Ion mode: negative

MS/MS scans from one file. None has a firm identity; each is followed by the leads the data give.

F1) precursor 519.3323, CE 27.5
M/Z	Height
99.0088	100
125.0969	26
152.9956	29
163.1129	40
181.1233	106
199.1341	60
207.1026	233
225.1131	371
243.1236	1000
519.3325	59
C30H47O7-; most likely C30H48O7 as [M-H]-. No structure assigned.

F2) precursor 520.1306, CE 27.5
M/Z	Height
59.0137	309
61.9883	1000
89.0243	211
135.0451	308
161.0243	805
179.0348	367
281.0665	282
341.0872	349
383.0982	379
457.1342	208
Low-mass fragments fit 89.0243 C3H5O3-, 59.0137 C2H3O2-. Possible markers: 89.0243 (lactate).

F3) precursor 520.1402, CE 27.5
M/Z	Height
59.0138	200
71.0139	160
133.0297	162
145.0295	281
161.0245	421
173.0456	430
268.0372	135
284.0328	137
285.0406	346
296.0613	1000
Low-mass fragments fit 173.0456 C7H9O5-, 71.0139 C3H3O2-, 59.0138 C2H3O2-.

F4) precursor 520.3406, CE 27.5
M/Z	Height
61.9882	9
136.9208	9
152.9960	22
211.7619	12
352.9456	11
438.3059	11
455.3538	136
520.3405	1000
Candidate ion formulas, none certain: C26H51NO7P- (score 0.48, explains 60%).

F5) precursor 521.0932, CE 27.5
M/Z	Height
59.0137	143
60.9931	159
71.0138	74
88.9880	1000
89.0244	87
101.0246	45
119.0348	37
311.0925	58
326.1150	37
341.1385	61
Ion formula probably C23H21O14-.

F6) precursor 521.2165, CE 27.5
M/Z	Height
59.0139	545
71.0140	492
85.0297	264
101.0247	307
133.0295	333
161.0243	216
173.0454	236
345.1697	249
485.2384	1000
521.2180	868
Ion formula probably C24H38ClO10-.

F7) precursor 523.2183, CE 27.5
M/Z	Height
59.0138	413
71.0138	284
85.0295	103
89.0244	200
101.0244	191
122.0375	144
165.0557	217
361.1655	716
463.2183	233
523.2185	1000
Precursor loses C6H10O5 to 361.1655. Tentatively Secoisolariciresinol monoglucoside, COc1cc(CC(CO)C(COC2OC(CO)C(O)C(O)C2O)Cc2ccc(O)c(OC)c2)ccc1O or a related isomer (C26H36O11, [M-H]-). Class: Lignan glycosides.
Structure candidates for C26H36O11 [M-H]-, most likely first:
  0.55 Secoisolariciresinol monoglucoside, COc1cc(CC(CO)C(COC2OC(CO)C(O)C(O)C2O)Cc2ccc(O)c(OC)c2)ccc1O
  0.45 none of these

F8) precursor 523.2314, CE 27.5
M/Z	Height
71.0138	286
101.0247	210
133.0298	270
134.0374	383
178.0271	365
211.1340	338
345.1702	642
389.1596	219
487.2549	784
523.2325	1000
Precursor loses HCl to 487.2549. Low-mass fragments fit 101.0247 C4H5O3-, 71.0138 C3H3O2-.

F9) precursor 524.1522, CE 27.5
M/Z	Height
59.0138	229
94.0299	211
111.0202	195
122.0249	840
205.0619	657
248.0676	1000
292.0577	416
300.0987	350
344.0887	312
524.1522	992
Precursor loses C6H12O6 to 344.0887. Low-mass fragments fit 111.0202 C4H3N2O2-, 94.0299 C5H4NO-, 59.0138 C2H3O2-. Candidate ion formulas, none certain: C22H26N3O12- (score 0.35, explains 100%).

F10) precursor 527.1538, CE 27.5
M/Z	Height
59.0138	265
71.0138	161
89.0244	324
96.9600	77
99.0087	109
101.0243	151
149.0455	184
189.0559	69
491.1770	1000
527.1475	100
Precursor loses HCl to 491.1770. Peaks explained: 491.1770 C21H31O13-, 149.0455 C5H9O5-, 101.0243 C4H5O3-, 89.0244 C3H5O3-, 71.0138 C3H3O2-, 59.0138 C2H3O2-. Ion formula probably C21H32ClO13-.

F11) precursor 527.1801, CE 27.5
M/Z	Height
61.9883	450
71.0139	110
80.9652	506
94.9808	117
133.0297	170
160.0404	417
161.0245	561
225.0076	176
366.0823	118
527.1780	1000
Low-mass fragments fit 71.0139 C3H3O2-.

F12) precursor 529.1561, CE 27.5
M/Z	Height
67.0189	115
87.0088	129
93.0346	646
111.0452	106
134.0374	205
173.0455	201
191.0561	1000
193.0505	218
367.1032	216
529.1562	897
Precursor loses C6H10O5 to 367.1032. Tentatively COc1cc(C=CC(=O)OC2CC(O)(C(=O)O)CC(O)C2O)ccc1OC1OC(CO)C(O)C(O)C1O or a related isomer (C23H30O14, [M-H]-).
Structure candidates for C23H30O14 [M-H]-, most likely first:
  0.19 COc1cc(C=CC(=O)OC2CC(O)(C(=O)O)CC(O)C2O)ccc1OC1OC(CO)C(O)C(O)C1O
  0.81 none of these

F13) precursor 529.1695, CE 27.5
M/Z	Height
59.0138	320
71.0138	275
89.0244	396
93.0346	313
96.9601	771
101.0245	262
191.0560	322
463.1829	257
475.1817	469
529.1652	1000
Low-mass fragments fit 101.0245 C4H5O3-, 93.0346 C6H5O-, 89.0244 C3H5O3-, 71.0138 C3H3O2-, 59.0138 C2H3O2-. Possible markers: 93.0346 (phenolate), 89.0244 (lactate).

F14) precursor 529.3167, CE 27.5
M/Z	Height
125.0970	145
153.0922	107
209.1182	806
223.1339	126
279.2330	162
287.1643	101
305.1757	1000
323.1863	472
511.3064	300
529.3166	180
Precursor loses H2O to 511.3064. Main product ions: 305.1757 C18H25O4-, 209.1182 C12H17O3-. C31H45O7-; most likely C31H46O7 as [M-H]-. No structure assigned.

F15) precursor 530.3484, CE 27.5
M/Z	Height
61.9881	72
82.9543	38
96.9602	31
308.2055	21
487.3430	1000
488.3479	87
Precursor loses HNCO to 487.3430. Candidate ion formulas, none certain: C31H48NO6- (score 0.66, explains 49%). Top candidate: [M-H]- of C31H49NO6.
